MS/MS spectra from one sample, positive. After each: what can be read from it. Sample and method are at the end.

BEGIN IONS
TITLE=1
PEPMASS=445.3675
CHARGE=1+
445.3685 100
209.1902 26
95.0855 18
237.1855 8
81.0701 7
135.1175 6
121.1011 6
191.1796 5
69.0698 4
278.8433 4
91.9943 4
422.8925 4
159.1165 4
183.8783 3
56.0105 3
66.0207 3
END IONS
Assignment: Tentative composition C29H49O3+. Likely class: Steroids and steroid derivatives. Elutes at 18.2 min.
Candidates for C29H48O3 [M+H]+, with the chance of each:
- 19-Hydroxycholest-5-en-3-yl acetate, CC(=O)OC1CCC2(CO)C(=CCC3C2CCC2(C)C(C(C)CCCC(C)C)CCC32)C1: 13%
- CC(=O)OC1CC2(C)C(CCC3C2CCC2(C)C(C(C)CCCC(C)C)CCC32)CC1=O: 8%
- CC(C)CCCC(C)C1CCC2C3CCC4CC5(CC(=O)C4(C)C3CCC12C)OCCO5: 5%
- CC(C)CCCC(C)C1CCC2C3CC=C4CC(OCC(=O)O)CCC4(C)C3CCC12C: 4%
- not listed: 70%
Annotated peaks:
- 445.3685: precursor
- 237.1855: C15H25O2+
- 209.1902: C14H25O+
- 191.1796: C14H23+
- 159.1165: C12H15+
- 135.1175: C10H15+
- 121.1011: C9H13+
- 95.0855: C7H11+
- 81.0701: C6H9+
- 69.0698: C5H9+

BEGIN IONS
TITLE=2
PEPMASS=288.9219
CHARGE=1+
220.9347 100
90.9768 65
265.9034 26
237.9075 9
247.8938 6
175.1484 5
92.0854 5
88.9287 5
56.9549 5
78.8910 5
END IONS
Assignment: Likely inorganic or metal-containing ion. Elutes at 0.5 min.

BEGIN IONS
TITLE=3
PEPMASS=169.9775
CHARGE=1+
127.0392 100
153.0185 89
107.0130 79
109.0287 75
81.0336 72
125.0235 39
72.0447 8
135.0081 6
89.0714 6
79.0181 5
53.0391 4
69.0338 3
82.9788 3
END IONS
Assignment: Formula: undetermined. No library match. Elutes at 4.3 min.

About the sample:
Organism: Camellia sinensis
Acquired on: Thermo Q-Exactive Focus
Study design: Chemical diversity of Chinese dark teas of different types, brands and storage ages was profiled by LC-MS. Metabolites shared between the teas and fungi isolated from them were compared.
Material: dark tea leaves
Time: 1 years storage
Treatment: Jin-jian tea
Factory: Sichuan Ya 'an Tea Factory Co. Ltd
Study: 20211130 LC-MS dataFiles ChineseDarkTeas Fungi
